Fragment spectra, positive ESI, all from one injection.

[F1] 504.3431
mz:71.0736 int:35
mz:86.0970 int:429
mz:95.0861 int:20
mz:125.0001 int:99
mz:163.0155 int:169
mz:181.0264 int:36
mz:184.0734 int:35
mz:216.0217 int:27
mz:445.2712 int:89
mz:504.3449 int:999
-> Ion formula probably C26H51NO6P+. Likely class: Glycerophospholipids. (p = 0.84). Retention time: 13.8 min.
Peak assignments: 86.0970: C5H12N+ | 95.0861: C7H11+ | 125.0001: C2H6O4P+ | 163.0155: C5H8O4P+ | 181.0264: C5H10O5P+ | 184.0734: C5H15NO4P+ | 445.2712: C23H42O6P+ (C3H9N lost) | 504.3449: C26H51NO6P+ (precursor)

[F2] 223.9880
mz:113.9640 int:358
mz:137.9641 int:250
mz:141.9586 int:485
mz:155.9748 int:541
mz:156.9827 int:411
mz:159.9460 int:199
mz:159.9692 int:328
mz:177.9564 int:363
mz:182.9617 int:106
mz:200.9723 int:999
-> Reads as inorganic or metal-containing ion. (p = 0.80). Retention time: 13.8 min.

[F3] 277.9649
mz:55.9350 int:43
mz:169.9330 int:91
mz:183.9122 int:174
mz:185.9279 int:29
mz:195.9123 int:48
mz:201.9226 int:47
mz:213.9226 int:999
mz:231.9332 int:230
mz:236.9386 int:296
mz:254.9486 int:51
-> Reads as inorganic or metal-containing ion. (p = 0.80). Retention time: 13.7 min.

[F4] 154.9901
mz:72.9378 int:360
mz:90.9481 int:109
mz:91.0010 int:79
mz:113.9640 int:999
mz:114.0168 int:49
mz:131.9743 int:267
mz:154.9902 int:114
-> Reads as inorganic or metal-containing ion. (p = 0.80). Retention time: 13.7 min.

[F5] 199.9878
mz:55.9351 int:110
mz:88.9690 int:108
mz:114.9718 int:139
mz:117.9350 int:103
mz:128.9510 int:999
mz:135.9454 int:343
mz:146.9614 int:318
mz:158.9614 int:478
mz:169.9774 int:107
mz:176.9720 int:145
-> Reads as inorganic or metal-containing ion. (p = 0.80). Retention time: 13.7 min.

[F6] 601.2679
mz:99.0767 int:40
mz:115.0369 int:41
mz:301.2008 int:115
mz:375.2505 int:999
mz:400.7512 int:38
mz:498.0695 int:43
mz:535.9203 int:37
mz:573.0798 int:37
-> A weak lead: SQMG 18:3, C27H46O11S, [M+Na]+. A better scan would help confirm this. (p = 0.62). Retention time: 13.8 min.
Peak assignments: 115.0369: C3H8NaO3+ | 375.2505: C21H36NaO4+

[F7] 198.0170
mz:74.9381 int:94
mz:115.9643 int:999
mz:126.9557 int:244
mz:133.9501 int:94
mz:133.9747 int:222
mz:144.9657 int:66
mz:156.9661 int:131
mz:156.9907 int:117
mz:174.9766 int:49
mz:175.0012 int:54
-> Reads as inorganic or metal-containing ion. (p = 0.80). Retention time: 13.8 min.

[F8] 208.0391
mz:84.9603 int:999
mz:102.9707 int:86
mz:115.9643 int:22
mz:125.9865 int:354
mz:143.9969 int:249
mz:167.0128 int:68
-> Likely calcium adduct ion: CaC7H10N3O2+. (p = 0.80). Retention time: 13.7 min.

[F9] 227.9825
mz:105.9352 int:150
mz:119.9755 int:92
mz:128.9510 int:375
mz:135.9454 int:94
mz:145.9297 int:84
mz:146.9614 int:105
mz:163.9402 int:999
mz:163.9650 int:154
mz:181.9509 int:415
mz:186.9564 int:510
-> Reads as inorganic or metal-containing ion. (p = 0.80). Retention time: 13.7 min.

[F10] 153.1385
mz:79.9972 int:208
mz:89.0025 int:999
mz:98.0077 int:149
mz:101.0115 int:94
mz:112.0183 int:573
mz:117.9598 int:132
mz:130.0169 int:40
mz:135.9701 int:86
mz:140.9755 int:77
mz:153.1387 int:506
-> Ion formula C9H17N2+; adduct and structure open. Another ion of the same compound would help confirm this. Some main peaks are unassigned, so the spectrum may be mixed. Retention time: 13.8 min.

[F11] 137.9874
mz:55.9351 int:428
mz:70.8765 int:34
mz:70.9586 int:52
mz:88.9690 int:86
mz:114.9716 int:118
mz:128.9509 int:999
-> Reads as inorganic or metal-containing ion. (p = 0.80). Retention time: 13.7 min.

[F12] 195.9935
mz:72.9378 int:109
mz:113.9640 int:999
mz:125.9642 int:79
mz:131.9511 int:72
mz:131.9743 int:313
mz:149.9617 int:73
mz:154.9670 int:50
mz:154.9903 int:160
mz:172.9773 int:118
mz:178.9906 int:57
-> Reads as inorganic or metal-containing ion. (p = 0.80). Retention time: 13.7 min.

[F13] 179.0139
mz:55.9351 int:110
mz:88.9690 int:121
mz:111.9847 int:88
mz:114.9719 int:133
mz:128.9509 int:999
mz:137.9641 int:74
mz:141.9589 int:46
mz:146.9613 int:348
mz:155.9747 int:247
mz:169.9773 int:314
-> Reads as inorganic or metal-containing ion. (p = 0.80). Retention time: 13.8 min.

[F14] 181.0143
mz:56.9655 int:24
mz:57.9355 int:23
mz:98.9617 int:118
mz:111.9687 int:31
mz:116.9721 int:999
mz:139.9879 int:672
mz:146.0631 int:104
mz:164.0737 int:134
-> Reads as inorganic or metal-containing ion. (p = 0.80). Retention time: 13.7 min.

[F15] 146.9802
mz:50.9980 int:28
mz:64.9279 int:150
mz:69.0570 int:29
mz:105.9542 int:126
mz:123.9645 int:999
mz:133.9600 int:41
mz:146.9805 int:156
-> Likely magnesium adduct ion: MgC2H4N2O2Cl+. (p = 0.69). Retention time: 13.7 min.

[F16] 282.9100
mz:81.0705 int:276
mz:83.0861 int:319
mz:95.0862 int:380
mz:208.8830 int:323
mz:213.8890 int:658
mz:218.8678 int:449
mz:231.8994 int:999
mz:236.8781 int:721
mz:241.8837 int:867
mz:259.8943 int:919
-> Reads as inorganic or metal-containing ion. (p = 0.80). Retention time: 13.6 min.

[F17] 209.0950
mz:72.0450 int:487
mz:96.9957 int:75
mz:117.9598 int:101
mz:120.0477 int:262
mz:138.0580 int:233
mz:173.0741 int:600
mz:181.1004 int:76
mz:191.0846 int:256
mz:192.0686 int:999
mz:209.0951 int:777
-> Ion formula probably C7H17N2O3S+. The call may need more than this one scan. (p = 0.84). Retention time: 13.8 min.
Peak assignments: 72.0450: C3H6NO+ (C4H11NO2S lost) | 96.9957: CH5O3S+ (C6H12N2 lost) | 120.0477: C4H10NOS+ (C3H7NO2 lost) | 138.0580: C4H12NO2S+ (C3H5NO lost) | 173.0741: C7H13N2OS+ (2 H2O lost) | 181.1004: C6H17N2O2S+ (CO lost) | 191.0846: C7H15N2O2S+ (H2O lost) | 192.0686: C7H14NO3S+ (NH3 lost) | 209.0951: C7H17N2O3S+ (precursor)

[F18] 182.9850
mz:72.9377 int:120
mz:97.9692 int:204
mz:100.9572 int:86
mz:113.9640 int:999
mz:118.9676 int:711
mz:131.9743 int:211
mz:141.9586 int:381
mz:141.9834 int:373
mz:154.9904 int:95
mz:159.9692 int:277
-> Likely iron adduct ion: FeC5H7N2O2+. (p = 0.93). Retention time: 13.8 min.

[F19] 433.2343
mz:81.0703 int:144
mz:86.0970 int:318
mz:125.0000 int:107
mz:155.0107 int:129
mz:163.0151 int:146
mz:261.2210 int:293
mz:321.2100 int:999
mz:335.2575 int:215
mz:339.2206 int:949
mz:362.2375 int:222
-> Losses from the precursor: H3PO4 to 335.2575. Low-mass fragments fit 86.0970 C5H12N+, 81.0703 C6H9+. Often a marker: 86.0970 (leucine or isoleucine immonium); isomers are possible. Retention time: 13.7 min.

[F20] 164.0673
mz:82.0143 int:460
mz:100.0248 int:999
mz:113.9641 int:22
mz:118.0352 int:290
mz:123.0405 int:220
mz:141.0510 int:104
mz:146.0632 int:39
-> Likely magnesium adduct ion: MgC6H10N3O+. (p = 0.56). Retention time: 13.8 min.

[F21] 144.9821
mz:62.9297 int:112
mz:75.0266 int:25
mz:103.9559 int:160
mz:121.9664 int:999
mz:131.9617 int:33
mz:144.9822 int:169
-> Reads as inorganic or metal-containing ion. (p = 0.80). Retention time: 13.8 min.

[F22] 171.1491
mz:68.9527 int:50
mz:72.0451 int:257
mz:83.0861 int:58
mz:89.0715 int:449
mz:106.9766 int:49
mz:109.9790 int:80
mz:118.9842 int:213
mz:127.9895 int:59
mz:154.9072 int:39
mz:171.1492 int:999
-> [M+H]+ of C9H18N2O, probably 3-Cyclohexyl-1,1-dimethylurea, CN(C)C(=O)NC1CCCCC1. (p = 0.72). Retention time: 13.8 min.
Ranked candidates for C9H18N2O [M+H]+: 3-Cyclohexyl-1,1-dimethylurea, CN(C)C(=O)NC1CCCCC1, p=0.72 | not listed, p=0.28
Peak assignments: 72.0451: C3H6NO+ (C6H13N lost) | 83.0861: C6H11+ (C3H8N2O lost) | 89.0715: C3H9N2O+ (C6H10 lost) | 171.1492: C9H19N2O+ (precursor)

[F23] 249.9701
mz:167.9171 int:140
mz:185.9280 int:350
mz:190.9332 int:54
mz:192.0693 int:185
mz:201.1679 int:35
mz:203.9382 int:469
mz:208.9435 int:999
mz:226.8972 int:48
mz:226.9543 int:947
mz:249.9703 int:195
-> Reads as inorganic or metal-containing ion. (p = 0.80). Retention time: 13.7 min.

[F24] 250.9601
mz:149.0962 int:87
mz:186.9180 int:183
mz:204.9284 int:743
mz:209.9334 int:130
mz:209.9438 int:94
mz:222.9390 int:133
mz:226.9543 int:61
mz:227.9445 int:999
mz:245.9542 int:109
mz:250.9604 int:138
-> Reads as inorganic or metal-containing ion. (p = 0.80). Retention time: 13.8 min.

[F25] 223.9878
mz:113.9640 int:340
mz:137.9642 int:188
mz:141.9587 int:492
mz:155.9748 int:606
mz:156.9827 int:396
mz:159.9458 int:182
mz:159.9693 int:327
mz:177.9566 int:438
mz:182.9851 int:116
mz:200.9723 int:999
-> Reads as inorganic or metal-containing ion. (p = 0.80). Retention time: 13.6 min.

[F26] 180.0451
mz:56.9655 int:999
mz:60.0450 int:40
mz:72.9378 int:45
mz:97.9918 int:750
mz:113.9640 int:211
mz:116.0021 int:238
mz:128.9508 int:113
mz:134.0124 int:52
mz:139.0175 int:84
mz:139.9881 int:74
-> Likely calcium adduct ion: CaC6H10N3O+. (p = 0.94). Retention time: 13.8 min.

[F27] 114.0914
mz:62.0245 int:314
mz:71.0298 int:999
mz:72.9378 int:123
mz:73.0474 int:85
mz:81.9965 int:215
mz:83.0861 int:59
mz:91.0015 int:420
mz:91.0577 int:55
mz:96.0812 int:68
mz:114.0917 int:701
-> Ion formula probably C6H12NO+. Possibly formed in the source. Some main peaks are unassigned, so the spectrum may be mixed. Retention time: 13.8 min.

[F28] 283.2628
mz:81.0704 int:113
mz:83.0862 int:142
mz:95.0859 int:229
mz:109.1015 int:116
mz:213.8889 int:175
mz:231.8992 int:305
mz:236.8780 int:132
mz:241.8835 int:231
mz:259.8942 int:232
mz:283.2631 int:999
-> Ion formula probably C18H35O2+. Retention time: 13.7 min.

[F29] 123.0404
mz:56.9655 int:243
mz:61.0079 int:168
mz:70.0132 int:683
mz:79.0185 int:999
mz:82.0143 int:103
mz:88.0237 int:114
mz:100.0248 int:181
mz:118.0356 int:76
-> Likely magnesium adduct ion: MgC4H7N2O+. (p = 0.75). Retention time: 13.7 min.

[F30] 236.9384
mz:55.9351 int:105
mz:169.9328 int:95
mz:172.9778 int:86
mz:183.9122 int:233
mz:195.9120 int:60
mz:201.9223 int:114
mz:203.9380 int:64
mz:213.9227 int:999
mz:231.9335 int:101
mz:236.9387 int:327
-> Reads as inorganic or metal-containing ion. (p = 0.80). Retention time: 13.7 min.

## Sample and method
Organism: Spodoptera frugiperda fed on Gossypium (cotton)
MS platform: Q Exactive
Preparation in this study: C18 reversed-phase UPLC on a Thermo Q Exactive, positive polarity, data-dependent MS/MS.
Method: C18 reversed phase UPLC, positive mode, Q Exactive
Material: larval faeces
Study: Massive Cotton pos gutcontent faeces
Accession: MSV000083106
